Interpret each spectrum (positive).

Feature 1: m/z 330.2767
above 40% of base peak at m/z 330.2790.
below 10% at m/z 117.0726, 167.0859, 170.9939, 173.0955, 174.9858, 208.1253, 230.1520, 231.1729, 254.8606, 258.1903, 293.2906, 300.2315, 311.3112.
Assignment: Tentative composition C20H37NNaO+. This ion alone may not settle the call. Retention time: 510 s.

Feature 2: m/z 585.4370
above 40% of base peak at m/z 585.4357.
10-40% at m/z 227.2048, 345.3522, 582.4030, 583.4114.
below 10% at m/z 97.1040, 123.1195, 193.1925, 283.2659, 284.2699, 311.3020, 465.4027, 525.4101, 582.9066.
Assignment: Tentative composition C31H62NaO8+. A better scan would help confirm this. Retention time: 512 s.

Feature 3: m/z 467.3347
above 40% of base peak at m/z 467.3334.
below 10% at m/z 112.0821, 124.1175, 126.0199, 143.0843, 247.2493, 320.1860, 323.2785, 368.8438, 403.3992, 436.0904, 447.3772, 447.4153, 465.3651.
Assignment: Tentative composition C25H48NaO6+. This ion alone may not settle the call. Retention time: 512 s.

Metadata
Source: Homo sapiens
Acquired on: maXis impact HD
Preparation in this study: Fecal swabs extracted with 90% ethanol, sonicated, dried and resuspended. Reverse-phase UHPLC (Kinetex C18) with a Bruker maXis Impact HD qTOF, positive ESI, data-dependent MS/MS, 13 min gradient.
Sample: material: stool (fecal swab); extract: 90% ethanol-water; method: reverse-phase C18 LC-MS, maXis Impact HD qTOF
Project: American Gut Phase 1 - Metabolomics
Keywords: human, stool, fecal, metabolome
